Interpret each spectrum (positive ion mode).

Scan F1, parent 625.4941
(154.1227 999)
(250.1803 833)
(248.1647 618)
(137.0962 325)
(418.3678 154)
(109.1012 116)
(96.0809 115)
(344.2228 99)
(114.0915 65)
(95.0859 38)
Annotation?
Ranked ion formulas (unconfirmed): C39H65N2O4+ (94% of fragment height). If C39H65N2O4+: fragment formulas: 418.3678 C27H48NO2+, 344.2228 C21H30NO3+, 250.1803 C15H24NO2+, 248.1647 C15H22NO2+, 154.1227 C9H16NO+, 137.0962 C9H13O+, 114.0915 C6H12NO+, 109.1012 C8H13+, 96.0809 C6H10N+. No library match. tR 12.4 min.

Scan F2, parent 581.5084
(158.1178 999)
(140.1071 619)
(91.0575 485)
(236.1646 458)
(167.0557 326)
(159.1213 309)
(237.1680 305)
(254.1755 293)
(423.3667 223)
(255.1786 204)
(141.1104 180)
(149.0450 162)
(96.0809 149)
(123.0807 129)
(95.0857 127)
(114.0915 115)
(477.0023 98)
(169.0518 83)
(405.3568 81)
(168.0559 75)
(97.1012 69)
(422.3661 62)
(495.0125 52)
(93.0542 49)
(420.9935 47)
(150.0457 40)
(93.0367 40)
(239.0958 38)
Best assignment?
By mass alone: 168.0559 C10H6N3+, 158.1178 C8H16NO2+, 149.0450 C5H9O5+, 140.1071 C8H14NO+, 123.0807 C8H11O+, 114.0915 C6H12NO+, 97.1012 C7H13+, 96.0809 C6H10N+, 95.0857 C7H11+. Formula: undetermined. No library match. tR 11.4 min.

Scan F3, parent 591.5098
(214.1803 999) [C12H24NO2+]
(196.1697 920) [C12H22NO+]
(292.2274 709) [C18H30NO2+]
(310.2379 305) [C18H32NO3+]
(460.4152 152) [C30H54NO2+ loss of C6H13NO2]
(179.1434 151) [C12H19O+]
(95.0856 88) [C7H11+]
(114.0913 83) [C6H12NO+]
(478.4266 66) [C30H56NO3+ loss of C6H11NO]
(126.0915 63) [C7H12NO+]
(264.2326 41) [C17H30NO+]
(98.0966 40)
(81.0702 35)
(161.1325 32)
Which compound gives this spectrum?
Ion formula probably C36H67N2O4+. Estimated probability 0.81. tR 12.0 min.

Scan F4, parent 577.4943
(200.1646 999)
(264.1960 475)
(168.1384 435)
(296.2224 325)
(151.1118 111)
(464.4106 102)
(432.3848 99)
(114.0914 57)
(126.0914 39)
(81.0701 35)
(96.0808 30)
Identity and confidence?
Ranked ion formulas (unconfirmed): C35H65N2O4+ (98% of fragment height). If C35H65N2O4+: fragments: 464.4106 C29H54NO3+, 432.3848 C28H50NO2+, 296.2224 C17H30NO3+, 264.1960 C16H26NO2+, 200.1646 C11H22NO2+, 168.1384 C10H18NO+, 151.1118 C10H15O+, 114.0914 C6H12NO+. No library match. tR 12.2 min.

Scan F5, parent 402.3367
(138.0914 999) [C8H12NO+]
(120.0809 330) [C8H10N+]
(121.0650 56) [C8H9O+]
(93.0701 55) [C7H9+]
(96.0807 39)
Best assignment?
Probably FA 18:1 amide of tyramine, C26H43NO2, as [M+H]+. Estimated probability 0.82. tR 11.6 min.

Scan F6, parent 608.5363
(186.1490 999) [C10H20NO2+]
(282.2066 403) [C16H28NO3+]
(250.1804 397) [C15H24NO2+]
(154.1228 311) [C9H16NO+]
(450.3945 247) [C28H52NO3+ loss of C8H18N2O]
(137.0962 133) [C9H13O+]
(418.3693 51) [C27H48NO2+ loss of C9H22N2O2]
(96.0808 48) [C6H10N+]
(109.1012 40)
(114.0917 36)
(172.1335 33)
Best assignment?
Ion formula probably C36H70N3O4+. This ion alone may not settle the call. Estimated probability 0.78. tR 12.0 min.

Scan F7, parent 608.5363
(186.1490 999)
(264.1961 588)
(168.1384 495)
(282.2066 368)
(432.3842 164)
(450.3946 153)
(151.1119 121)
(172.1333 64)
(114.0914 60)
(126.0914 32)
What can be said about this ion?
By mass alone: 172.1333 C9H18NO2+, 168.1384 C10H18NO+, 151.1119 C10H15O+, 114.0914 C6H12NO+. Ranked ion formulas (unconfirmed): C36H70N3O4+ (96% of fragment height). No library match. tR 11.6 min.

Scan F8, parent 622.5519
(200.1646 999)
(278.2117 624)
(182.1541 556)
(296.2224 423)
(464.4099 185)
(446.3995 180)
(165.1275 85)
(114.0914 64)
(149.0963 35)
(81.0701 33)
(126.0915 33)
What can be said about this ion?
By mass alone: 165.1275 C11H17O+, 114.0914 C6H12NO+. Ranked ion formulas (unconfirmed): C37H72N3O4+ (100% of fragment height). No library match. tR 11.8 min.

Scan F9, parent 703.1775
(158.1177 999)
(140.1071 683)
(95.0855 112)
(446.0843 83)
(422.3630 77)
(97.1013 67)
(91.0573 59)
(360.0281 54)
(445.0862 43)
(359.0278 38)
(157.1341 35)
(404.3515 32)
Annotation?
By mass alone: 158.1177 C8H16NO2+, 140.1071 C8H14NO+, 97.1013 C7H13+, 95.0855 C7H11+. Ranked ion formulas (unconfirmed): C35H31N2O14+ (87% of fragment height). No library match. tR 12.7 min.

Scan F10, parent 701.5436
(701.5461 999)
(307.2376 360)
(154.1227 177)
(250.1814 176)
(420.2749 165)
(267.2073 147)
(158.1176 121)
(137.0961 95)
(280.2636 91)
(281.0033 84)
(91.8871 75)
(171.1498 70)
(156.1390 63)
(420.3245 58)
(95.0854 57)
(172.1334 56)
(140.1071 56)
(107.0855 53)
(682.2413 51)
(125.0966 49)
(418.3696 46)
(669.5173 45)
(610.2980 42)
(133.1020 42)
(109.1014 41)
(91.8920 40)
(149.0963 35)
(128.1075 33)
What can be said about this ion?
Precursor loses CH4O to 669.5173. By mass alone: 172.1334 C9H18NO2+, 171.1498 C9H19N2O+, 158.1176 C8H16NO2+, 154.1227 C9H16NO+, 149.0963 C10H13O+, 140.1071 C8H14NO+, 137.0961 C9H13O+, 128.1075 C7H14NO+, 125.0966 C8H13O+, 109.1014 C8H13+, 107.0855 C8H11+, 95.0854 C7H11+. Formula: undetermined. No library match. tR 11.5 min.

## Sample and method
Source given for the study: environmental samples
Instrument: Q Exactive
Study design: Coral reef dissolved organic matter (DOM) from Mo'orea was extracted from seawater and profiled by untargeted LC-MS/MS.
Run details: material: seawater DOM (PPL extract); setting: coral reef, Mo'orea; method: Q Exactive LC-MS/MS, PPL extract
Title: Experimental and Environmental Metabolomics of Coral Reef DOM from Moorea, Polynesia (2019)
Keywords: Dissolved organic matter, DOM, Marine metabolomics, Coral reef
